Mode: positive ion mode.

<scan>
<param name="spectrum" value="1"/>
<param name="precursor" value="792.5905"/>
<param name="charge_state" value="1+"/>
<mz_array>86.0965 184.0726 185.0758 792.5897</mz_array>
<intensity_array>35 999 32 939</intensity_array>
<assignment>"" "C5H15NO4P+" "" "C46H83NO7P+ (precursor)"</assignment>
</scan>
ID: C46H83NO7P+; most likely C46H82NO7P as [M+H]+. No structure assigned. Likely class: Glycerophospholipids. RT = 4.2 min

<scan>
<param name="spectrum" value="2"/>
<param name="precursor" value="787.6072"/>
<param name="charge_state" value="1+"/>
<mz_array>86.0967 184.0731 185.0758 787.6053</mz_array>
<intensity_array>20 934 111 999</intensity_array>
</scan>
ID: Ion formula C44H85NO8P+; adduct and structure open. Likely class: Glycerophospholipids. What was isolated is the M+1 isotope of that ion. RT = 4.2 min

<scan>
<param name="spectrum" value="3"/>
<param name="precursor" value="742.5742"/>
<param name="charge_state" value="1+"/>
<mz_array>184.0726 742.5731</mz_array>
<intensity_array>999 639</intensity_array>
<assignment>"C5H15NO4P+" "C42H81NO7P+ (precursor)"</assignment>
</scan>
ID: C42H81NO7P+; most likely C42H80NO7P as [M+H]+. No structure assigned. Likely class: Glycerophospholipids. RT = 4.3 min

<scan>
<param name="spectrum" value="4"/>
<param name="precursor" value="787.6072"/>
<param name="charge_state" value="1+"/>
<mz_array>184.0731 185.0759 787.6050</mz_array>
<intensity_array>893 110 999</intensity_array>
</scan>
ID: Ion formula probably C44H85NO8P+. What was isolated is the M+1 isotope of that ion. RT = 4.7 min

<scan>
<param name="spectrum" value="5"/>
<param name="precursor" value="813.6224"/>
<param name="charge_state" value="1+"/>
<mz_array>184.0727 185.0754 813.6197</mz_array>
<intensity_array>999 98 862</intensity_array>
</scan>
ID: [M+H]+ of PC 38:3, C46H86NO8P. What was isolated is the M+1 isotope of that ion. RT = 4.7 min

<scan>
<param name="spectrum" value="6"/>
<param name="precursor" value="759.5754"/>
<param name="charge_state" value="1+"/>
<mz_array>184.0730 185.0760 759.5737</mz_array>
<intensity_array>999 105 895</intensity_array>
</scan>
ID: Likely the lipid PC 34:2 (C42H80NO8P, [M+H]+). What was isolated is the M+1 isotope of that ion. RT = 5.2 min

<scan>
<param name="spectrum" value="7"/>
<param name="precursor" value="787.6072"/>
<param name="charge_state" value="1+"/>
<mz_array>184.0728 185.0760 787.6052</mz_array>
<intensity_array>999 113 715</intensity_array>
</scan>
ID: Ion formula probably C44H85NO8P+. Likely class: Glycerophospholipids. What was isolated is the M+1 isotope of that ion. RT = 5.3 min

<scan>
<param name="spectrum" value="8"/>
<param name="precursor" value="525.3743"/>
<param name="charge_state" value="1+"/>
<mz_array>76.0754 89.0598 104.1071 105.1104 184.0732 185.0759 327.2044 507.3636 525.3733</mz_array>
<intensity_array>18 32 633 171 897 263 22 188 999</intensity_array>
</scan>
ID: Ion formula C26H55NO7P+; adduct and structure open. Likely class: Glycerophospholipids. What was isolated is the M+1 isotope of that ion. RT = 5.5 min

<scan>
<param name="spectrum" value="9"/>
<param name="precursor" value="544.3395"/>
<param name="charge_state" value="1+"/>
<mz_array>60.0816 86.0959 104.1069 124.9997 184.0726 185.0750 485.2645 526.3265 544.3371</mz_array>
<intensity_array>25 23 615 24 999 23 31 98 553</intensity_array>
<assignment>"" "" "C5H14NO+" "" "C5H15NO4P+" "" "" "C28H49NO6P+" "C28H51NO7P+ (precursor)"</assignment>
</scan>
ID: A weak lead: LPC 20:4, C28H50NO7P, [M+H]+. RT = 5.5 min

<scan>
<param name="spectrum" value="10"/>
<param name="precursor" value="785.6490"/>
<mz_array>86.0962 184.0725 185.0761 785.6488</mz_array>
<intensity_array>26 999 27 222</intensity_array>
<assignment>"" "C5H15NO4P+" "" "C45H90N2O6P+ (precursor)"</assignment>
</scan>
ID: Likely the lipid SM 40:2;O2 (C45H89N2O6P, [M+H]+). RT = 5.8 min

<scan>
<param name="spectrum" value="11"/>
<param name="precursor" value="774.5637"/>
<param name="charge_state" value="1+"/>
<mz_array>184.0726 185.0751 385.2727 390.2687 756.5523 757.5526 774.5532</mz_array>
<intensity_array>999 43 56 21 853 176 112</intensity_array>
<assignment>"C5H15NO4P+" "" "" "" "C42H79NO8P+" "" ""</assignment>
</scan>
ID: C42H81NO9P+; most likely C42H80NO9P as [M+H]+. No structure assigned. Likely class: Glycerophospholipids. RT = 6.0 min

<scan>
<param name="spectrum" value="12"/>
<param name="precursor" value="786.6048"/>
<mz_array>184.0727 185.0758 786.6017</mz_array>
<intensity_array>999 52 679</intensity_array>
<assignment>"C5H15NO4P+" "" "C44H85NO8P+ (precursor)"</assignment>
</scan>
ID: Ion formula probably C44H85NO8P+. A better scan would help confirm this. RT = 6.2 min

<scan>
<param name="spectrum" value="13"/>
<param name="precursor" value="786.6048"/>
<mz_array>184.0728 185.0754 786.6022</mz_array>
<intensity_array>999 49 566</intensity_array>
<assignment>"C5H15NO4P+" "" "C44H85NO8P+ (precursor)"</assignment>
</scan>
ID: Ion formula probably C44H85NO8P+. A better scan would help confirm this. RT = 6.7 min

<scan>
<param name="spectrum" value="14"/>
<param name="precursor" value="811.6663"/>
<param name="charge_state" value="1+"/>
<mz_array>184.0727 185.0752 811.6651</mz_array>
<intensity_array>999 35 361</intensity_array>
<assignment>"C5H15NO4P+" "" "C47H92N2O6P+ (precursor)"</assignment>
</scan>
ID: A weak lead: SM 42:3;O2, C47H91N2O6P, [M+H]+. RT = 6.8 min

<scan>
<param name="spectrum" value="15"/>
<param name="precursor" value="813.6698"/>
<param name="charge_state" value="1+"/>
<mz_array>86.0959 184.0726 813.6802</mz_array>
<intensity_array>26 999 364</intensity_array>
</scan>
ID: A weak lead: SM 42:3;O2, C47H91N2O6P, [M+H]+. What was isolated is the M+2 isotope of that ion. RT = 7.2 min

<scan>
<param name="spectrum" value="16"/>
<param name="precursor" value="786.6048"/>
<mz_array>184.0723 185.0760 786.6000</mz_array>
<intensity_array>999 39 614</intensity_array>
<assignment>"C5H15NO4P+" "" "C44H85NO8P+ (precursor)"</assignment>
</scan>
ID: Ion formula probably C44H85NO8P+. A better scan would help confirm this. RT = 7.3 min

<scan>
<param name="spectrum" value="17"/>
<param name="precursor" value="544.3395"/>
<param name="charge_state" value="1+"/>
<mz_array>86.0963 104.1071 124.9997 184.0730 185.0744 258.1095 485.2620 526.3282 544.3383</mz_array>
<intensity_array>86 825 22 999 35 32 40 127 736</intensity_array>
<assignment>"C5H12N+" "C5H14NO+" "" "C5H15NO4P+" "" "" "" "C28H49NO6P+" "C28H51NO7P+ (precursor)"</assignment>
</scan>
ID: Likely the lipid LPC 20:4 (C28H50NO7P, [M+H]+). RT = 7.4 min

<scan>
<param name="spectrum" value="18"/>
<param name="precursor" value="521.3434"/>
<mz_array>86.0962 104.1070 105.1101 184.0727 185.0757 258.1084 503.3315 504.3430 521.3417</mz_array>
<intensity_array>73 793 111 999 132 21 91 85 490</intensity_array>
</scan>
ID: A weak lead: LPC 18:2, C26H50NO7P, [M+H]+. What was isolated is the M+1 isotope of that ion. RT = 7.7 min

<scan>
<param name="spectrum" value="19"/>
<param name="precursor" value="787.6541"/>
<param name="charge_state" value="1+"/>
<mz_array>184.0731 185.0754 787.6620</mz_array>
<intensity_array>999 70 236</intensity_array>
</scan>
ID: A weak lead: SM 40:2;O2, C45H89N2O6P, [M+H]+. What was isolated is the M+2 isotope of that ion. RT = 7.7 min

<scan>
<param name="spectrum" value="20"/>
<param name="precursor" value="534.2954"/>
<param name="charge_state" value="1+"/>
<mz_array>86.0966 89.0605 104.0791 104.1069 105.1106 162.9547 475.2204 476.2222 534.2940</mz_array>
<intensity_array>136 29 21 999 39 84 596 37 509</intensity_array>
<assignment>"C5H12N+" "" "" "C5H14NO+" "" "C2H5KO4P+" "C21H41KO7P+" "" "C24H50KNO7P+ (precursor)"</assignment>
</scan>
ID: Likely the lipid LPC 16:0 (C24H50NO7P, [M+K]+). RT = 8.2 min

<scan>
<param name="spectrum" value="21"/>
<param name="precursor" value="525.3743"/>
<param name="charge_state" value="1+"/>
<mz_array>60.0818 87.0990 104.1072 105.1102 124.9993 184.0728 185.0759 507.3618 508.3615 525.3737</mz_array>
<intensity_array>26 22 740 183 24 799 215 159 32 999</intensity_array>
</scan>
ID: Ion formula C26H55NO7P+; adduct and structure open. Likely class: Glycerophospholipids. What was isolated is the M+1 isotope of that ion. RT = 8.3 min

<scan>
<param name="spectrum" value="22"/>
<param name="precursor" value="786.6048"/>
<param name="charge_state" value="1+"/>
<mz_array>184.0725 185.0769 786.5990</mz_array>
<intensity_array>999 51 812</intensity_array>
<assignment>"C5H15NO4P+" "" "C44H85NO8P+ (precursor)"</assignment>
</scan>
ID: Ion formula probably C44H85NO8P+. A better scan would help confirm this. RT = 8.3 min

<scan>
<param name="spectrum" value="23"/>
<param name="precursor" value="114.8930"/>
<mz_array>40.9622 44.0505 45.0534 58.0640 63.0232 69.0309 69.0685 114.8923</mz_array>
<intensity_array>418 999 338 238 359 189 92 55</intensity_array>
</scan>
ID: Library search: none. No formula scored well. RT = 8.4 min

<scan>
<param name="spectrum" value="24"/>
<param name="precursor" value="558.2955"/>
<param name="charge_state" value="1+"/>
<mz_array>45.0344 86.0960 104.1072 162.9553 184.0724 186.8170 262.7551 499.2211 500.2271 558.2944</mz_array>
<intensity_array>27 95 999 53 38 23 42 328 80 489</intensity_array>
<assignment>"" "C5H12N+" "C5H14NO+" "C2H5KO4P+" "" "" "" "C23H41KO7P+" "" "C26H50KNO7P+ (precursor)"</assignment>
</scan>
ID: A weak lead: LPC 18:2, C26H50NO7P, [M+K]+. RT = 8.4 min

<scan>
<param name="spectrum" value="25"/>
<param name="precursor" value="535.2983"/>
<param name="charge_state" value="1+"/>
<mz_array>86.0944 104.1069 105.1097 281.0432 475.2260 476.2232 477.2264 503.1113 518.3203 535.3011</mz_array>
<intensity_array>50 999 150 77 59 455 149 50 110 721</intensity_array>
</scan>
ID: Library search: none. No formula scored well. Mass differences fit C3H9N to 476.2232. Low-mass fragments fit 104.1069 C5H14NO+. Possible markers: 104.1069 (choline). RT = 8.5 min

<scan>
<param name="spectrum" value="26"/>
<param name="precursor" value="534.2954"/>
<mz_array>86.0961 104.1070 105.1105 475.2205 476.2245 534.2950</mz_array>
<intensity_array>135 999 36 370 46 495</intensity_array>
<assignment>"C5H12N+" "C5H14NO+" "" "C21H41KO7P+" "" "C24H50KNO7P+ (precursor)"</assignment>
</scan>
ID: Likely the lipid LPC 16:0 (C24H50NO7P, [M+K]+). RT = 8.7 min

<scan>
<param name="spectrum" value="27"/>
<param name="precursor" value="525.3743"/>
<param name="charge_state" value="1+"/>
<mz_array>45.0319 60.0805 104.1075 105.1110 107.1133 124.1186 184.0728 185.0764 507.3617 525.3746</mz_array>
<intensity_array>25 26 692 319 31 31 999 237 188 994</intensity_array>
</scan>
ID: Ion formula C26H55NO7P+; adduct and structure open. Likely class: Glycerophospholipids. What was isolated is the M+1 isotope of that ion. RT = 8.9 min

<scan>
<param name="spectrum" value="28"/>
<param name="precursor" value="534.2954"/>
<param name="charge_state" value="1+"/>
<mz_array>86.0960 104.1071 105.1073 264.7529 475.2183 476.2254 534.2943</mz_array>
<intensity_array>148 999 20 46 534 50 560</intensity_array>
<assignment>"C5H12N+" "C5H14NO+" "" "" "" "" "C24H50KNO7P+ (precursor)"</assignment>
</scan>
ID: A weak lead: LPC 16:0, C24H50NO7P, [M+K]+. A better scan would help confirm this. RT = 9.3 min

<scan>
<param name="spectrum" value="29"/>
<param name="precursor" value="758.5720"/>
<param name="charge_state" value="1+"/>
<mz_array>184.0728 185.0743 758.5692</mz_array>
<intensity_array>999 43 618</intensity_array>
<assignment>"C5H15NO4P+" "" "C42H81NO8P+ (precursor)"</assignment>
</scan>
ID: C42H81NO8P+; most likely C42H80NO8P as [M+H]+. No structure assigned. Likely class: Glycerophospholipids. RT = 9.4 min

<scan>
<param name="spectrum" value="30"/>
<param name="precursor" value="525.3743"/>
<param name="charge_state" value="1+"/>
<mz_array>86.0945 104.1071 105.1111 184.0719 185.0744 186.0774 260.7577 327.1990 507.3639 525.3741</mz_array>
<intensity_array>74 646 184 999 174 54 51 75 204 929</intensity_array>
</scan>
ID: Ion formula C26H55NO7P+; adduct and structure open. Likely class: Glycerophospholipids. What was isolated is the M+1 isotope of that ion. RT = 9.6 min

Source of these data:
Species: Homo sapiens
Instrument: 6545 Q-TOF LC/MS
Dose: 20 uL injection
Project: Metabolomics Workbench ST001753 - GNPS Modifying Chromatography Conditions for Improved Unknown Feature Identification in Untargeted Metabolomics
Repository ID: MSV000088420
